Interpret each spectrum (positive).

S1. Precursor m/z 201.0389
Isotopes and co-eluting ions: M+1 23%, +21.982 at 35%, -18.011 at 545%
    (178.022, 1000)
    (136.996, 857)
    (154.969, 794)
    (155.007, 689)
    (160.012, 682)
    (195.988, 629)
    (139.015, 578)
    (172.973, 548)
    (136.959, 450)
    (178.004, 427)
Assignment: Unassigned. Retention time: 14.1 min. Energy setting: 35.

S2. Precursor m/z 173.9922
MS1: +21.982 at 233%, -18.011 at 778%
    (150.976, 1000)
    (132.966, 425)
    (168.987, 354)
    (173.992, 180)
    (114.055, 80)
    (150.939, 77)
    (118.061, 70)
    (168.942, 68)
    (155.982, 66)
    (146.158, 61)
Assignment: Reads as inorganic or metal-containing ion. Confidence 0.80. Retention time: 14.2 min. Energy setting: 35.

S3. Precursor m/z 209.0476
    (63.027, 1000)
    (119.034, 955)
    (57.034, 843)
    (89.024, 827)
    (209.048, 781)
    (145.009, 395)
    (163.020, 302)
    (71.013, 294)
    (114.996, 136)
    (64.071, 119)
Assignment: Ion formula probably C7H13O5S+. Confidence 0.85. Retention time: 14.2 min. Energy setting: 35.
Peak formulas, by exact mass: 209.048 = C7H13O5S+ (precursor) | 119.034 = C4H7O4+ (loss of C3H6OS) | 89.024 = C3H5O3+ | 71.013 = C3H3O2+ | 63.027 = C2H7S+ | 57.034 = C3H5O+
Ranked candidates for C7H13O5S [M]+: 9% C[S+](C)CC(C(=O)O)C(O)C(=O)O (in silico) | 7% C[S+](C)CC(O)C(O)C(=O)C(=O)O (in silico) | 84% something else

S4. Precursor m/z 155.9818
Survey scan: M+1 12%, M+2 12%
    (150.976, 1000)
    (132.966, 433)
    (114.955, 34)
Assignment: Reads as inorganic or metal-containing ion. Confidence 0.80. Retention time: 14.1 min. Energy setting: 35.

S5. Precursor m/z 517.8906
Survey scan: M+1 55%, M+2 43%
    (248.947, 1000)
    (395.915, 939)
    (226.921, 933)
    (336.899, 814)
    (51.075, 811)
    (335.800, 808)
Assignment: Reads as inorganic or metal-containing ion. Confidence 0.65. Retention time: 14.1 min. Energy setting: 35.

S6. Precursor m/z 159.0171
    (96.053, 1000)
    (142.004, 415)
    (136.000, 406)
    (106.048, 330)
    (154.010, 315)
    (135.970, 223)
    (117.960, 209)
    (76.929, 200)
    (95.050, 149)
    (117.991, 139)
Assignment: No confident match or formula. The spectrum may be mixed. Retention time: 14.1 min. Energy setting: 35.

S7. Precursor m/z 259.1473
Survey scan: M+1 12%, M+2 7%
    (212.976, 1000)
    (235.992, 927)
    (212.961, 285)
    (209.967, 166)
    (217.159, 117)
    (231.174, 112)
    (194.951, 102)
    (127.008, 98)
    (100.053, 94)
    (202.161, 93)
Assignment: Reads as inorganic or metal-containing ion. This scan alone may not settle the call. Confidence 0.78. Retention time: 14.1 min. Energy setting: 35.

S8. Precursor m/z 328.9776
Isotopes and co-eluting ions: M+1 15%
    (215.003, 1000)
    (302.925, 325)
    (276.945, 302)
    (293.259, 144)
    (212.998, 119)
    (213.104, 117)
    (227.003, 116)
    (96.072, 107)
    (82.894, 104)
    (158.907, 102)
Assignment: Reads as inorganic or metal-containing ion. This scan alone may not settle the call. Confidence 0.78. Retention time: 14.0 min. Energy setting: 35.

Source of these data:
Instrument: Q Exactive
Preparation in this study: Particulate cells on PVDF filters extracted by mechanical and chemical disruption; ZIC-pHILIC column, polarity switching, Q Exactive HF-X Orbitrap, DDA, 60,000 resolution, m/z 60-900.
Method: HILIC positive mode DDA
Treatment: 13C7,15N-labelled homarine
Time: 48 hours
Setting: Puget Sound seawater, 8 m depth, summer
Material: marine particulate matter on filter
Dose: 90 nM
Latitude and longitude as deposited: 48.15 N, 123.01 W
Study: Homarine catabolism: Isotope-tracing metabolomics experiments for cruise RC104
